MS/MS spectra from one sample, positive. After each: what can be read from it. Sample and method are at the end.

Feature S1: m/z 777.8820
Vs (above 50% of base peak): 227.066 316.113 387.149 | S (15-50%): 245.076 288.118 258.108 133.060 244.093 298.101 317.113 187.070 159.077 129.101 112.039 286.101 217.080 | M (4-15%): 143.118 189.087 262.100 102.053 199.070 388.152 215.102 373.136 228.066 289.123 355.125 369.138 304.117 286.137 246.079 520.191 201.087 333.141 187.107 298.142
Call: Low-mass fragments fit 143.118 C7H15N2O+, 112.039 C5H6NO2+. RT 3.8 min.

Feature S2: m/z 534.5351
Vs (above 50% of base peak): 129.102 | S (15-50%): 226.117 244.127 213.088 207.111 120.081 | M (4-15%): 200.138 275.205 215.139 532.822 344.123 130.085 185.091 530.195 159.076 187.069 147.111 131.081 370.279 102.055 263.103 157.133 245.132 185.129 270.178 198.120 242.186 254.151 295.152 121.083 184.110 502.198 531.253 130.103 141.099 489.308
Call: Low-mass fragments fit 147.111 C6H15N2O2+, 102.055 C4H8NO2+. RT 3.8 min.

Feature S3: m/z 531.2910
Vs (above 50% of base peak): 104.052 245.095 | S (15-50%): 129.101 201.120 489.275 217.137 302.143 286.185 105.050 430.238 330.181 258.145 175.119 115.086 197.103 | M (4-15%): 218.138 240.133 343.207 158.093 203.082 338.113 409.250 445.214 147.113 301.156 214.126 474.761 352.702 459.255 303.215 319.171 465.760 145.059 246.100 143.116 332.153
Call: Low-mass fragments fit 145.059 C5H9N2O3+, 115.086 C5H11N2O+. RT 3.9 min.

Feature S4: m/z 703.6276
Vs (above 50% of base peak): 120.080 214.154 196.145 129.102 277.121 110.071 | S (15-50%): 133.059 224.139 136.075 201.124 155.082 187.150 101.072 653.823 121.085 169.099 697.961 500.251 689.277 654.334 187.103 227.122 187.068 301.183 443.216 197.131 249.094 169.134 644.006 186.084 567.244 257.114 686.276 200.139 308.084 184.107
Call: Low-mass fragments fit 136.075 C8H10NO+, 101.072 C4H9N2O+. RT 4.3 min.

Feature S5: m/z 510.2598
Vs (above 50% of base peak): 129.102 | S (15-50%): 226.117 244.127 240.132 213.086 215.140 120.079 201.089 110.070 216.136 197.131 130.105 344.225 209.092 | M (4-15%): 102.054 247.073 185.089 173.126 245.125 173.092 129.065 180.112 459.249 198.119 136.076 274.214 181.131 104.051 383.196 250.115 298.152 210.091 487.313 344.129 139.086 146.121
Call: Low-mass fragments fit 136.076 C8H10NO+, 129.065 C5H9N2O2+, 102.054 C4H8NO2+. RT 4.4 min.

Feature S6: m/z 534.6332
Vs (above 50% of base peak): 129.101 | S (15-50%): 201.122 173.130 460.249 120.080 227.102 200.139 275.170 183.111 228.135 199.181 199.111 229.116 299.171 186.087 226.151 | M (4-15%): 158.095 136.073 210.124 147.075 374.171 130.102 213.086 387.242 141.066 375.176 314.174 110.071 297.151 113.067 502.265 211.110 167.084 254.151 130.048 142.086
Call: Low-mass fragments fit 158.095 C11H12N+, 142.086 C7H12NO2+. RT 4.4 min.

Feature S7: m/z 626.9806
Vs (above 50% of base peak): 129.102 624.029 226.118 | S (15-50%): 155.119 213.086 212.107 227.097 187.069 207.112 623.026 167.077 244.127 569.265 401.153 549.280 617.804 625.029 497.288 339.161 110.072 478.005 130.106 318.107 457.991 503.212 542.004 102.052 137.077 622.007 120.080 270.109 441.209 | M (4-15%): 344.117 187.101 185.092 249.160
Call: Unassigned. RT 4.4 min.

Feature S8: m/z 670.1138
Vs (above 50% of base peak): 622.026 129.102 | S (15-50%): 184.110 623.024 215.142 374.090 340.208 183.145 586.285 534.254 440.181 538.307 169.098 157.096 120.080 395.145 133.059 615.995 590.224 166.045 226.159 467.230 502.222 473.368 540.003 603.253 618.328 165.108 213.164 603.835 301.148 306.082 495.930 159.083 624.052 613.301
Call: No confident match or formula. RT 4.7 min.

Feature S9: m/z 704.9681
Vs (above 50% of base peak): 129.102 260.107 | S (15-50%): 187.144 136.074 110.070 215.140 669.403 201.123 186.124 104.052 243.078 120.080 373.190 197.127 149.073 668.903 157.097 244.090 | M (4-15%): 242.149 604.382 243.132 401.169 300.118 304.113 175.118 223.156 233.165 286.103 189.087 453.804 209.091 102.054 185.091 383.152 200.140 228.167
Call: Low-mass fragments fit 102.054 C4H8NO2+. RT 5.4 min.

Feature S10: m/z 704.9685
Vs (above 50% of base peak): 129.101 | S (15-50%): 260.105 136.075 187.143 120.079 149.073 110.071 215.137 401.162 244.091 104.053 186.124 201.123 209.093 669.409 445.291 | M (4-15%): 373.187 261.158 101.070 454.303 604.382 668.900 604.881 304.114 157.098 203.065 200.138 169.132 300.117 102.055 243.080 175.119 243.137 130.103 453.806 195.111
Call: Low-mass fragments fit 102.055 C4H8NO2+, 101.070 C4H9N2O+. RT 5.4 min.

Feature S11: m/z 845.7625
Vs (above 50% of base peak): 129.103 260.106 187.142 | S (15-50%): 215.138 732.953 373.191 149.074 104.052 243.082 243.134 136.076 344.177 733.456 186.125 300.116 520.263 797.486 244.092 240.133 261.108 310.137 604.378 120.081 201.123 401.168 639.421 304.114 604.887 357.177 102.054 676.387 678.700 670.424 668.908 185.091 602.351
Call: Low-mass fragments fit 136.076 C8H10NO+, 102.054 C4H8NO2+. RT 5.4 min.

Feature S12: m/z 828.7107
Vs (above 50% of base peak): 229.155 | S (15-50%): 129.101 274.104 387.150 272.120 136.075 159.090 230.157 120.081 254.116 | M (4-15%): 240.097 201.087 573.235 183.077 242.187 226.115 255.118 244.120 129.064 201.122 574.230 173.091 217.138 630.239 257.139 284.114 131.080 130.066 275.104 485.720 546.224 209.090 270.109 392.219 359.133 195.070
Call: Low-mass fragments fit 131.080 C5H11N2O2+. RT 5.6 min.

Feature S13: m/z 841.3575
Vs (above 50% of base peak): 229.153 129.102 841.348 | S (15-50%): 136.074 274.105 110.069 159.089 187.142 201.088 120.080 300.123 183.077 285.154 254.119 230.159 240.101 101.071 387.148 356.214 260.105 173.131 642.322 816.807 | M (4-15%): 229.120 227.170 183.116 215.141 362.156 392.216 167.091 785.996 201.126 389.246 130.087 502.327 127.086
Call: Low-mass fragments fit 130.087 C6H12NO2+, 101.071 C4H9N2O+. RT 5.6 min.

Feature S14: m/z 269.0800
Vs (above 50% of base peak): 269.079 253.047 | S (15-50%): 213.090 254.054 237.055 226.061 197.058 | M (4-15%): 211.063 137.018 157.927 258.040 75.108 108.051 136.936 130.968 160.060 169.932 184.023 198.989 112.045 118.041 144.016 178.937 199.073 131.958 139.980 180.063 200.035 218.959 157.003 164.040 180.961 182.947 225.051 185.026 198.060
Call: The ion is C16H13O4+. RT 6.1 min.

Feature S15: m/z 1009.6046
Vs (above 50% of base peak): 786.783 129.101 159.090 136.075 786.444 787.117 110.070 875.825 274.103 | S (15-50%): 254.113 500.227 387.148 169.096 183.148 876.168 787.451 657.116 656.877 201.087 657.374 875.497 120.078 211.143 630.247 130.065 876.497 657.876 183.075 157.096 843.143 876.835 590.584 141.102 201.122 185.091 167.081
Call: Low-mass fragments fit 141.102 C7H13N2O+, 136.075 C8H10NO+, 130.065 C9H8N+. RT 6.3 min.

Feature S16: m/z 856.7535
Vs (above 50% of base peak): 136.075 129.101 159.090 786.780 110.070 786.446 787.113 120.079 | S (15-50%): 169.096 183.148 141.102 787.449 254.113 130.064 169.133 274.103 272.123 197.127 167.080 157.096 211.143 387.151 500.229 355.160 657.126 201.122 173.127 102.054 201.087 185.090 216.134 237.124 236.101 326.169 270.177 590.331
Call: Low-mass fragments fit 159.090 C10H11N2+, 102.054 C4H8NO2+. RT 6.3 min.

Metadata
Species: Mus musculus
MS platform: maXis
Preparation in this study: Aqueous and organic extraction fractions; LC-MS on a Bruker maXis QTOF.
Extract: aqueous
Dataset: Mouse dataset
